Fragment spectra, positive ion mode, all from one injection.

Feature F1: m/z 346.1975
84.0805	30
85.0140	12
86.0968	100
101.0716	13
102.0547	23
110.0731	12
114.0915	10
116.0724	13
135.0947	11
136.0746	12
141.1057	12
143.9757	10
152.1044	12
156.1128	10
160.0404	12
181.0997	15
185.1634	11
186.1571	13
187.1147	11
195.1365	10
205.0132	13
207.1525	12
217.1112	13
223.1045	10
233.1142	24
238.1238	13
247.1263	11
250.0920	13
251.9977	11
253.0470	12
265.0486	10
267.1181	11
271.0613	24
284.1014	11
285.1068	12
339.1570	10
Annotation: The ion is C15H28N3O6+. This scan alone may not settle the call. RT = 1.4 min

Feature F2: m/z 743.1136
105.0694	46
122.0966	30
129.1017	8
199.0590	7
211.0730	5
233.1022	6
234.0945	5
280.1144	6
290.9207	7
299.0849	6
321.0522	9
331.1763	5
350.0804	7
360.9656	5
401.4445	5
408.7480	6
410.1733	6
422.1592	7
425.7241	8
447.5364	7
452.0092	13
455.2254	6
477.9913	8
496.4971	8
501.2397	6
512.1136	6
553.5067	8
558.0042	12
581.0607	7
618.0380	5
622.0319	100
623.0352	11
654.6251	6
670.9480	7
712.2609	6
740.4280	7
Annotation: Small ions: 122.0966 C8H12N+, 105.0694 C8H9+. RT = 1.4 min

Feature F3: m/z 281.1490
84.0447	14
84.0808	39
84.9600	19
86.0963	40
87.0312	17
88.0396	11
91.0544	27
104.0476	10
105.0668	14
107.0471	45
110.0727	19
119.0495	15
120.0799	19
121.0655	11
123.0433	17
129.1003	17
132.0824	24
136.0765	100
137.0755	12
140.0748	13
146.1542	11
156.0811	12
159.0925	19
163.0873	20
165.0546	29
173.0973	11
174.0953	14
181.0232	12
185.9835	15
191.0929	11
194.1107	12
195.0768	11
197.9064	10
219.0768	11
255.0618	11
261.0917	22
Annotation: Likely formula C14H20N2O4 ([M+H]+, ion C14H21N2O4+). This scan alone may not settle the call. RT = 1.4 min.
Chance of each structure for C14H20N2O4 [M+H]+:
  2-(5-aminopentanoylamino)-3-(4-hydroxyphenyl)propanoic acid, NCCCCC(=O)NC(Cc1ccc(O)cc1)C(=O)O 0.06
  CCNCCC(=O)NC(Cc1ccc(O)cc1)C(=O)O 0.05
  CC(C)(N)CC(=O)NC(Cc1ccc(O)cc1)C(=O)O 0.03
  CCCC(N)C(=O)NC(Cc1ccc(O)cc1)C(=O)O 0.03
  2-(4-aminopentanoylamino)-3-(4-hydroxyphenyl)propanoic acid, CC(N)CCC(=O)NC(Cc1ccc(O)cc1)C(=O)O 0.03
  something else 0.80

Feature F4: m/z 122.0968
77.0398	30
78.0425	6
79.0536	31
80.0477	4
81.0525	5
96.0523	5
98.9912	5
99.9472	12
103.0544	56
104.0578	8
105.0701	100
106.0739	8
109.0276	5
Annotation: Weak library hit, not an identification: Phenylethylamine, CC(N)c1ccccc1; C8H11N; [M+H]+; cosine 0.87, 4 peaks. Ranked ion formulas (unconfirmed): C8H12N+ (score 0.66, explains 30%). Neutral losses: NH3 to 105.0701, C2H7N to 77.0398. Small ions: 105.0701 C8H9+, 79.0536 C6H7+. RT = 1.4 min

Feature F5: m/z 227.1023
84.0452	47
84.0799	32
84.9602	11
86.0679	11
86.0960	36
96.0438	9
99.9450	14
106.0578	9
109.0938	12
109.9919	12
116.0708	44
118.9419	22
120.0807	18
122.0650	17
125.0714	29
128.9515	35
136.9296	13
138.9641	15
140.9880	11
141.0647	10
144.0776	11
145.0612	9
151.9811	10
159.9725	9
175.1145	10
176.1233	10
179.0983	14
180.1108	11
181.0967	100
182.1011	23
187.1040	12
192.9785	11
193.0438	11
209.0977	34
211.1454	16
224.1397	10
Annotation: Likely formula C10H14N2O4 ([M+H]+, ion C10H15N2O4+). RT = 1.4 min.
Chance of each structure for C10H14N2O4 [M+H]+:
  Carbidopa, CC(Cc1ccc(O)c(O)c1)(NN)C(=O)O 0.07
  Cyclo(Pro-Glu), O=C(O)CCC1NC(=O)C2CCCN2C1=O 0.05
  something else 0.88

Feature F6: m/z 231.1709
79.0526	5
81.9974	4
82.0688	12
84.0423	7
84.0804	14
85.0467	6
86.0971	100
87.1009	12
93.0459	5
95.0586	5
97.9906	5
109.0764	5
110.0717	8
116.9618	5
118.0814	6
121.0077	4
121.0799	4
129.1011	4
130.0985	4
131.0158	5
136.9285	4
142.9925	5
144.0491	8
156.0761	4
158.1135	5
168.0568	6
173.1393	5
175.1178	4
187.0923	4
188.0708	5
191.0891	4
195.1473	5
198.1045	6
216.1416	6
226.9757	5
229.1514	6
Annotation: Likely formula C11H22N2O3 ([M+H]+, ion C11H23N2O3+). Class: Carboxylic acids and derivatives. RT = 1.5 min

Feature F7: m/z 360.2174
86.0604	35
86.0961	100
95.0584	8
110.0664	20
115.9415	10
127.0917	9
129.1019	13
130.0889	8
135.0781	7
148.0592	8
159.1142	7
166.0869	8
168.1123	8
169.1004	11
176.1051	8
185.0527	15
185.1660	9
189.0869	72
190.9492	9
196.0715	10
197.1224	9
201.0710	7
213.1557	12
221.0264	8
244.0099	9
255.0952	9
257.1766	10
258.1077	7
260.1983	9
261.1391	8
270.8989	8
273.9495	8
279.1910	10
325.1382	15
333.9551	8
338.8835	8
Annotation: Ion formula probably C21H30NO4+. Some main peaks are unassigned, so the spectrum may be mixed. RT = 1.5 min

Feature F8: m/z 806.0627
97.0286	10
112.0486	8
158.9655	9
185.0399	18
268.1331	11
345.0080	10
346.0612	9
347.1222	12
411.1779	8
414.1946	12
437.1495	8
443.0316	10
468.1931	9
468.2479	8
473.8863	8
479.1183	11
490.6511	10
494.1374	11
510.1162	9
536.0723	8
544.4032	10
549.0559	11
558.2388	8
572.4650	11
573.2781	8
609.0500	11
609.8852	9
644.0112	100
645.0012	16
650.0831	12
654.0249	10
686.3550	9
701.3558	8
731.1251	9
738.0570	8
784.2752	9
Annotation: Neutral losses: C6H10O5 to 644.0112. Small ions: 97.0286 C5H5O2+. RT = 1.6 min

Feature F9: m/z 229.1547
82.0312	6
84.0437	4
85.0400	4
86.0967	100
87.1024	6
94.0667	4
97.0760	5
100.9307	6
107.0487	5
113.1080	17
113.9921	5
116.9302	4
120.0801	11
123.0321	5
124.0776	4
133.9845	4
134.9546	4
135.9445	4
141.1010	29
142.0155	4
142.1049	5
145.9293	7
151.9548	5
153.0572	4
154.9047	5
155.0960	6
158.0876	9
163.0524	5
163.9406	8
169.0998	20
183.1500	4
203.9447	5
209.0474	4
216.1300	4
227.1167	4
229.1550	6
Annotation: Likely formula C11H20N2O3 ([M+H]+, ion C11H21N2O3+). Class: Carboxylic acids and derivatives. RT = 1.6 min

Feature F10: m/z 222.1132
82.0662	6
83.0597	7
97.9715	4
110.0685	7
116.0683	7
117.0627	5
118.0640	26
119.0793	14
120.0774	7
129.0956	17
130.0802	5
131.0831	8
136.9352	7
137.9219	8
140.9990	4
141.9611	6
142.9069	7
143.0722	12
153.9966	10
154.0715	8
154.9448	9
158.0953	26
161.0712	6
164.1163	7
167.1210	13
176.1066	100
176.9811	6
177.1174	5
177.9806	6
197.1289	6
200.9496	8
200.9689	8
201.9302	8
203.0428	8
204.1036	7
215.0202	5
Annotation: Likely formula C12H15NO3 ([M+H]+, ion C12H16NO3+). RT = 1.6 min

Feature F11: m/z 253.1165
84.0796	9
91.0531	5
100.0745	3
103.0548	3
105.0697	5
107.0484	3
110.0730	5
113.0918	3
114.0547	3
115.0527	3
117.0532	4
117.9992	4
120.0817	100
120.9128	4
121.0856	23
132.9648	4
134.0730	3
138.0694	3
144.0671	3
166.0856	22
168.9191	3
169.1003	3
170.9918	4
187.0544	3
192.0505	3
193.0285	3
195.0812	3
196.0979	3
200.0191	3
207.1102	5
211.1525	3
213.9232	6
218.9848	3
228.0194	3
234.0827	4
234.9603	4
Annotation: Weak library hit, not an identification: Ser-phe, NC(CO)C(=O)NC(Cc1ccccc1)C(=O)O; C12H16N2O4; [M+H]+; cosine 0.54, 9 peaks. RT = 1.7 min

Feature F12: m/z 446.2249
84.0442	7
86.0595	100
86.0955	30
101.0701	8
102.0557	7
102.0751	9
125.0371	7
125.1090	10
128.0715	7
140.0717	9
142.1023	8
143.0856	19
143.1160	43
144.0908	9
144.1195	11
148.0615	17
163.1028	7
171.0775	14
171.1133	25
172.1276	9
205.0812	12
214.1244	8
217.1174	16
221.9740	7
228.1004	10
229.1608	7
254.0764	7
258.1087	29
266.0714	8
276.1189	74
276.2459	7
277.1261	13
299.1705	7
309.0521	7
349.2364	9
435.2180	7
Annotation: Ion formula probably C18H32N5O8+. RT = 1.7 min

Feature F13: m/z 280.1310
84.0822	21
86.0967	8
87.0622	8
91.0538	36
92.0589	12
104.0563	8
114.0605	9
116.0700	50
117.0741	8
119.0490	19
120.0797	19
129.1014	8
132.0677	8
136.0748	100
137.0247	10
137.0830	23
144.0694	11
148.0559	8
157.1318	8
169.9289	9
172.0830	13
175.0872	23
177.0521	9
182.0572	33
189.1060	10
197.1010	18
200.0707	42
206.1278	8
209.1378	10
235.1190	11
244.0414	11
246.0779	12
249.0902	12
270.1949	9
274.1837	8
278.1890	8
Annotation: [M+H]+ of C13H17N3O4; a weak lead is asparaginyl-phenylalanine, NC(=O)CC(N)C(=O)NC(Cc1ccccc1)C(=O)O or something close to it. This scan alone may not settle the call. RT = 1.7 min.
Chance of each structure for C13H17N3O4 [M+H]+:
  asparaginyl-phenylalanine, NC(=O)CC(N)C(=O)NC(Cc1ccccc1)C(=O)O 0.58
  something else 0.42

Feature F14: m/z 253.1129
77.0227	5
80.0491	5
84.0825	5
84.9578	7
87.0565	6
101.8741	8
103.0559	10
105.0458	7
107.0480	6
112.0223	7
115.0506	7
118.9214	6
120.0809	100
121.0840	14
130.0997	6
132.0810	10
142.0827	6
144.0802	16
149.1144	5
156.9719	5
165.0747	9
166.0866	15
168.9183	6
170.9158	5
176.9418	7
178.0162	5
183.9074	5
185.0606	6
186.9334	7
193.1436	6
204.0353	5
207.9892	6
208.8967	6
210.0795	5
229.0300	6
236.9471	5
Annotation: Small ions: 144.0802 C10H10N+, 132.0810 C9H10N+, 120.0809 C8H10N+. Commonly read as 120.0809 (phenylalanine immonium), though other structures fit. RT = 1.7 min

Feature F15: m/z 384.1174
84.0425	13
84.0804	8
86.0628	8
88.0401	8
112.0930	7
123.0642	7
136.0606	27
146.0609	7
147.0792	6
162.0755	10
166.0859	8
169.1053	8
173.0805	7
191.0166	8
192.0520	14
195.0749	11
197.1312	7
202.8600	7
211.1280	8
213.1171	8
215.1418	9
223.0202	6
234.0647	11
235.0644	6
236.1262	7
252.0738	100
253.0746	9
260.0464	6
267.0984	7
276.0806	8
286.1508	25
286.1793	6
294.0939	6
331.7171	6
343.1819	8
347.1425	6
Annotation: [M+H]+ of C14H17N5O8; a weak lead is S-N6-succinyladenosine, O=C(O)CC(Nc1ncnc2c1ncn2C1OC(CO)C(O)C1O)C(=O)O or something close to it. This scan alone may not settle the call. RT = 1.7 min.
Chance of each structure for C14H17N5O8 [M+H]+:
  S-N6-succinyladenosine, O=C(O)CC(Nc1ncnc2c1ncn2C1OC(CO)C(O)C1O)C(=O)O 0.35
  something else 0.65

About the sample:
Mass spectrometer: maXis
Strain: Prevotella bivia DNF00188
Method: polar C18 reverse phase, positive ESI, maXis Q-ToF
Medium: fecal culture medium with bile salts
Time: 72 h anaerobic incubation
Extract: methanol
Run type: medium control
Project: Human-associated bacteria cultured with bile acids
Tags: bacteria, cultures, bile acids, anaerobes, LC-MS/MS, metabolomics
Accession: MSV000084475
